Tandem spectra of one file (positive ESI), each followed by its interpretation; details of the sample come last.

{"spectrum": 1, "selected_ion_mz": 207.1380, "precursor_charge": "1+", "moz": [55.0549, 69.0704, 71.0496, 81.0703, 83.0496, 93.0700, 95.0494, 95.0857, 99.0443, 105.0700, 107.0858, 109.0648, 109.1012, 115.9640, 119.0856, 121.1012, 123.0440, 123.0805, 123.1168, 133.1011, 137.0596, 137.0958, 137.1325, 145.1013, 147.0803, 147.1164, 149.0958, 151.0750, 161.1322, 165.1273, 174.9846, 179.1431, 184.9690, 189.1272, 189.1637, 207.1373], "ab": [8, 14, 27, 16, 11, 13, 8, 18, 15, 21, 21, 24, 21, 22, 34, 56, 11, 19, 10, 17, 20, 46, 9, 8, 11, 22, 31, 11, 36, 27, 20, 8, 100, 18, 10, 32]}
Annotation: Fragments with one fitting formula: 165.1273 C11H17O+, 161.1322 C12H17+, 137.1325 C10H17+, 137.0958 C9H13O+, 123.1168 C9H15+, 123.0805 C8H11O+, 123.0440 C7H7O2+, 119.0856 C9H11+, 109.1012 C8H13+, 109.0648 C7H9O+, 107.0858 C8H11+, 105.0700 C8H9+, 99.0443 C5H7O2+, 95.0857 C7H11+, 95.0494 C6H7O+, 93.0700 C7H9+, 83.0496 C5H7O+, 81.0703 C6H9+, 71.0496 C4H7O+, 69.0704 C5H9+. Retention 3.0 min.

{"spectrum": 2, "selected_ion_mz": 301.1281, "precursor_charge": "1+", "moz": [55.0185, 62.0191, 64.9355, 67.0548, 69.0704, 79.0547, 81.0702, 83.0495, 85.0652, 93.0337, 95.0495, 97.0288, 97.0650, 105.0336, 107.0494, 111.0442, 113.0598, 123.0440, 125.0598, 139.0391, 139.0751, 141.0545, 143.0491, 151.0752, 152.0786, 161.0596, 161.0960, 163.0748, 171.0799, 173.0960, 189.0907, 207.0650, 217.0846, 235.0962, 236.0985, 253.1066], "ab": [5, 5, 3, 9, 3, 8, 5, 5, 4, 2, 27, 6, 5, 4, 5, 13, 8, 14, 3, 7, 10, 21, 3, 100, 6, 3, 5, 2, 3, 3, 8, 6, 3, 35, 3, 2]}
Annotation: Fragments with one fitting formula: 141.0545 C7H9O3+, 139.0391 C7H7O3+, 123.0440 C7H7O2+, 113.0598 C6H9O2+, 111.0442 C6H7O2+, 107.0494 C7H7O+, 97.0650 C6H9O+, 97.0288 C5H5O2+, 95.0495 C6H7O+, 83.0495 C5H7O+, 79.0547 C6H7+, 67.0548 C5H7+. Retention 3.0 min.

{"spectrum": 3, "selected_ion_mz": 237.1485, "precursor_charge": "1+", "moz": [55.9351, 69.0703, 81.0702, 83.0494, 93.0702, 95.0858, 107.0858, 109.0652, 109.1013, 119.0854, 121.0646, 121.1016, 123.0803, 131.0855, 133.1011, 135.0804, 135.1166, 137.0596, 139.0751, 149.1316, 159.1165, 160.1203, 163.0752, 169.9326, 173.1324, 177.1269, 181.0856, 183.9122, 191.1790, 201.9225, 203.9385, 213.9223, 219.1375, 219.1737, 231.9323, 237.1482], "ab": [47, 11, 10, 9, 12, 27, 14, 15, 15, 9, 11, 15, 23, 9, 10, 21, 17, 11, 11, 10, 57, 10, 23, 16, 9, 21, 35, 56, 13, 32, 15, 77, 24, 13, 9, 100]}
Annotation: Fragments with one fitting formula: 173.1324 C13H17+, 159.1165 C12H15+, 135.0804 C9H11O+, 131.0855 C10H11+, 123.0803 C8H11O+, 121.0646 C8H9O+, 119.0854 C9H11+, 109.1013 C8H13+, 109.0652 C7H9O+, 107.0858 C8H11+, 95.0858 C7H11+, 93.0702 C7H9+, 83.0494 C5H7O+, 81.0702 C6H9+, 69.0703 C5H9+. Retention 3.0 min.

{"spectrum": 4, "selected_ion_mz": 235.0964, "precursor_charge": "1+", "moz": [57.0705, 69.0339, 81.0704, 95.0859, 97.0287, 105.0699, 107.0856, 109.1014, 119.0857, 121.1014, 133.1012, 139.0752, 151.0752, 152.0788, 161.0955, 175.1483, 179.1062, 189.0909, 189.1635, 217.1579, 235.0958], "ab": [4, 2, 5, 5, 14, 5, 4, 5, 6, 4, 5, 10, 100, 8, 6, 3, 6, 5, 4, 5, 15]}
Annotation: Fragments with one fitting formula: 119.0857 C9H11+, 109.1014 C8H13+, 97.0287 C5H5O2+. Retention 3.0 min.

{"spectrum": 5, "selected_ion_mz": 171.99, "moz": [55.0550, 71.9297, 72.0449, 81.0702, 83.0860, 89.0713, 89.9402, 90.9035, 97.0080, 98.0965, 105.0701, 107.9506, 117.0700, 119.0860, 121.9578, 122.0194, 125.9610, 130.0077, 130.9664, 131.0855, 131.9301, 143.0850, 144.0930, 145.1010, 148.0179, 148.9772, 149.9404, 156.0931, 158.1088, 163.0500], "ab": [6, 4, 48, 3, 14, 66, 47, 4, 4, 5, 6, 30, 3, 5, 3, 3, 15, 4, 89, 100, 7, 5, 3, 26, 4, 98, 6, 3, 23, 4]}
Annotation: Likely inorganic or metal-containing ion. Retention 3.0 min.

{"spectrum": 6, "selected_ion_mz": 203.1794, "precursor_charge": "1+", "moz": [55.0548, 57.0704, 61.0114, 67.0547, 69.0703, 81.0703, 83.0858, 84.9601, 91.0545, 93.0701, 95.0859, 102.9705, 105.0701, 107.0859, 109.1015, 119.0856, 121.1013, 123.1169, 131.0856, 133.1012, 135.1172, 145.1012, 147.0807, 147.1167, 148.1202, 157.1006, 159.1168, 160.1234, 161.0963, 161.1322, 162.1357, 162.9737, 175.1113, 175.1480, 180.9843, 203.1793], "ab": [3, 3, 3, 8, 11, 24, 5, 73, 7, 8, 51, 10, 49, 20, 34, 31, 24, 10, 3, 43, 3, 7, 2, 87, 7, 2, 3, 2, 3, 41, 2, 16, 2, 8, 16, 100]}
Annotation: Fragments with one fitting formula: 161.1322 C12H17+, 123.1169 C9H15+, 119.0856 C9H11+, 109.1015 C8H13+, 107.0859 C8H11+, 105.0701 C8H9+, 95.0859 C7H11+, 93.0701 C7H9+, 91.0545 C7H7+, 83.0858 C6H11+, 81.0703 C6H9+, 69.0703 C5H9+, 67.0547 C5H7+. Retention 3.0 min.

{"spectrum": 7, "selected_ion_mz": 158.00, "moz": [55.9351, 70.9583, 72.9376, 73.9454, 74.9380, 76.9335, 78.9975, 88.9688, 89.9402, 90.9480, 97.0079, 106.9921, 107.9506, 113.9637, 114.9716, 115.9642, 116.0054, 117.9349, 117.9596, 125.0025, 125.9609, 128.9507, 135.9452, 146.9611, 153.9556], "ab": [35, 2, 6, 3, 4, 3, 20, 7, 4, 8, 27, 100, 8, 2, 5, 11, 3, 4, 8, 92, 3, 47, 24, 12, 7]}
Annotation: Likely inorganic or metal-containing ion. Retention 3.1 min.

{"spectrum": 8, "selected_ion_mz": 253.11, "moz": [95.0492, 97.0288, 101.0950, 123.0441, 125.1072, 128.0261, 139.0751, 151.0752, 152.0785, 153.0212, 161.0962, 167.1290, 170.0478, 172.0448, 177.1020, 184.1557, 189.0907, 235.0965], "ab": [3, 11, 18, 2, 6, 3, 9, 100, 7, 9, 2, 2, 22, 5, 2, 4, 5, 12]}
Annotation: Fragments with one fitting formula: 125.1072 C7H13N2+. Retention 3.0 min.

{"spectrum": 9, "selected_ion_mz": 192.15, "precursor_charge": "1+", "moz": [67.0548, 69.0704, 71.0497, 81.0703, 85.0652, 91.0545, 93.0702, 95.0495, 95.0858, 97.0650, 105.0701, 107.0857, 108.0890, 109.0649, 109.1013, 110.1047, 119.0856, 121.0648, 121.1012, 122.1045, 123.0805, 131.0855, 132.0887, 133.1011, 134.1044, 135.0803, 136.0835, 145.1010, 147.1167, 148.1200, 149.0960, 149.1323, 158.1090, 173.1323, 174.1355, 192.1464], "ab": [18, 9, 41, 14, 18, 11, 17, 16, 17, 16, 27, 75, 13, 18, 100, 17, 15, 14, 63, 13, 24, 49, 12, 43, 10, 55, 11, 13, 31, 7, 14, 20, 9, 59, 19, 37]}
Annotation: Fragments with one fitting formula: 149.1323 C11H17+, 149.0960 C10H13O+, 135.0803 C9H11O+, 131.0855 C10H11+, 123.0805 C8H11O+, 121.0648 C8H9O+, 119.0856 C9H11+, 109.1013 C8H13+, 107.0857 C8H11+, 105.0701 C8H9+, 95.0858 C7H11+, 93.0702 C7H9+, 91.0545 C7H7+, 81.0703 C6H9+, 69.0704 C5H9+, 67.0548 C5H7+. Retention 3.0 min.

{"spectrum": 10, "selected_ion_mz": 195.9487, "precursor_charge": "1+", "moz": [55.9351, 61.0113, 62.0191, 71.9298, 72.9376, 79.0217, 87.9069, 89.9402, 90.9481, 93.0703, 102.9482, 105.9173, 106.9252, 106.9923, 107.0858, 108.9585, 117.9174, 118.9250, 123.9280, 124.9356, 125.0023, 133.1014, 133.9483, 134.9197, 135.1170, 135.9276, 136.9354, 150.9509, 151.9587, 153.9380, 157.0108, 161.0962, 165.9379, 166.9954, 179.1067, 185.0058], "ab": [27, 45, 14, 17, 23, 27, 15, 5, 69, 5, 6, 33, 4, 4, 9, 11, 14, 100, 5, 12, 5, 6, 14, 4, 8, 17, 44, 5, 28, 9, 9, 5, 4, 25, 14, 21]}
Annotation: Likely inorganic or metal-containing ion. Retention 3.0 min.

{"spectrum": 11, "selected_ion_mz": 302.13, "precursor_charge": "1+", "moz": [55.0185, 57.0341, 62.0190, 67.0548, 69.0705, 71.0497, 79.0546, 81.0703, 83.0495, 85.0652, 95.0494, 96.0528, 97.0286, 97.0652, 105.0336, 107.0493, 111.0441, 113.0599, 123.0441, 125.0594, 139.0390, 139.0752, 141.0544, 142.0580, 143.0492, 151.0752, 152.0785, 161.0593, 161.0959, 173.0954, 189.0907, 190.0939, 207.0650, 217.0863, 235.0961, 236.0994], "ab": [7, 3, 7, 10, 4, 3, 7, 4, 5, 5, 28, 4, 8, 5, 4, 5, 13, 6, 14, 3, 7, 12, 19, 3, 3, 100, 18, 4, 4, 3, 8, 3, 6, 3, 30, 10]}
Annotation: Fragments with one fitting formula: 97.0652 C6H9O+, 97.0286 C5H5O2+, 95.0494 C6H7O+, 79.0546 C6H7+, 67.0548 C5H7+. Retention 3.0 min.

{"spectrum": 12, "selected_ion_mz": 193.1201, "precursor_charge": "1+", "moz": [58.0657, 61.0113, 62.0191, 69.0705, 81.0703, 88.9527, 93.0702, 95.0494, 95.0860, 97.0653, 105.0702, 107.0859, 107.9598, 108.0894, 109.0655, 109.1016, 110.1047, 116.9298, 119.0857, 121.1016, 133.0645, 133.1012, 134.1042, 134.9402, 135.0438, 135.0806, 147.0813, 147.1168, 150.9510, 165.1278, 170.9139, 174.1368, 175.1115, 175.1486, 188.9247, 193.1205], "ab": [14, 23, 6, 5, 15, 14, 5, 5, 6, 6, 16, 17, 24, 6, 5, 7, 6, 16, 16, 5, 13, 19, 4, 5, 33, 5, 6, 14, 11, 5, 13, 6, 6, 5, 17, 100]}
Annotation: Fragments with one fitting formula: 135.0806 C9H11O+, 133.0645 C9H9O+, 119.0857 C9H11+, 109.1016 C8H13+, 97.0653 C6H9O+, 95.0860 C7H11+, 81.0703 C6H9+, 69.0705 C5H9+, 58.0657 C3H8N+. Retention 2.9 min.

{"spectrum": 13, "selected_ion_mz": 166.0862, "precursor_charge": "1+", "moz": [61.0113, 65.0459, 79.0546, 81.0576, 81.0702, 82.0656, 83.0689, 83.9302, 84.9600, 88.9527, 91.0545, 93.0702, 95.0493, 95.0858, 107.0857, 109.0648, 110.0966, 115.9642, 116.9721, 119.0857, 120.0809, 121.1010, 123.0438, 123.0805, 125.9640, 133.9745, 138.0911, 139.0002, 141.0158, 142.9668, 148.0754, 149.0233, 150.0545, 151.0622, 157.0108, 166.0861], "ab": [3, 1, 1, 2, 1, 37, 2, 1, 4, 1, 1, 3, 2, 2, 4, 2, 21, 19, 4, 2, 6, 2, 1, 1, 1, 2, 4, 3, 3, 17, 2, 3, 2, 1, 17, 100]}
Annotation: Fragments with one fitting formula: 138.0911 C8H12NO+, 120.0809 C8H10N+, 110.0966 C7H12N+, 109.0648 C7H9O+, 107.0857 C8H11+, 93.0702 C7H9+, 82.0656 C5H8N+. Often a marker: 120.0809 (phenylalanine immonium); isomers are possible. Retention 3.0 min.

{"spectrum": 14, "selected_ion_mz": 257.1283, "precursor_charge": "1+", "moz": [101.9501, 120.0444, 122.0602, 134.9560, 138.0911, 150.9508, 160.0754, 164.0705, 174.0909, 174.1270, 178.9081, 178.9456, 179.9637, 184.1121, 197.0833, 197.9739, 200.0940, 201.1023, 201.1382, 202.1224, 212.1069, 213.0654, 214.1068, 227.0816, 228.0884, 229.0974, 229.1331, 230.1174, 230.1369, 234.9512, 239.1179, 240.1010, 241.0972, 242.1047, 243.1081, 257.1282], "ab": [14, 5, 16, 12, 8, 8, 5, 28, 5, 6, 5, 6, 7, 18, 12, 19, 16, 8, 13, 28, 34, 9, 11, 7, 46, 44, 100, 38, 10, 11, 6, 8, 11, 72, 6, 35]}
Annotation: Fragments with one fitting formula: 138.0911 C8H12NO+, 122.0602 C7H8NO+. Retention 3.0 min.

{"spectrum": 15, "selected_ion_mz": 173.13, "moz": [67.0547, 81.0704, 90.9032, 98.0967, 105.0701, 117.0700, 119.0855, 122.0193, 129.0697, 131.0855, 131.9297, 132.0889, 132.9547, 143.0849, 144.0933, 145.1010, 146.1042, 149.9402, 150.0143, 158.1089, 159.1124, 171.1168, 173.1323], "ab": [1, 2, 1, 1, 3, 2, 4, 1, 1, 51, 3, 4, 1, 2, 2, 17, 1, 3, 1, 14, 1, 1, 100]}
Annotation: No annotation. Retention 3.0 min.

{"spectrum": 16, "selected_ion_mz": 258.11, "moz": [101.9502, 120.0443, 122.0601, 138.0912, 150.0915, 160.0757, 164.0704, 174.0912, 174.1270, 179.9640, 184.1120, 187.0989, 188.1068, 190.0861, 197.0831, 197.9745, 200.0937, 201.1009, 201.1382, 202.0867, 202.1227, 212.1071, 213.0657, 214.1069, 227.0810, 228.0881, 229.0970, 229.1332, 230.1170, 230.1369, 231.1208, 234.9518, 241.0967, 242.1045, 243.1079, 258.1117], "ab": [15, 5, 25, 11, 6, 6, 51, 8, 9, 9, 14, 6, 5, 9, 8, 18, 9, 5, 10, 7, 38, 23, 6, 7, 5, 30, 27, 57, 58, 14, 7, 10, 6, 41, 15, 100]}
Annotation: Fragments with one fitting formula: 150.0915 C9H12NO+, 138.0912 C8H12NO+, 122.0601 C7H8NO+. Retention 3.0 min.

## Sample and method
Sample origin: Euphorbiaceae
Acquired on: Q-Exactive Plus
Preparation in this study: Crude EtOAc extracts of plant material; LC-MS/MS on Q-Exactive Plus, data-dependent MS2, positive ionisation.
Extract: ethyl acetate
Setting: New Caledonia
Material: plant crude extract
Method: Q-Exactive Plus, ddMS2, positive mode
Data set: New Caledonian Euphorbiaceae part2
Repository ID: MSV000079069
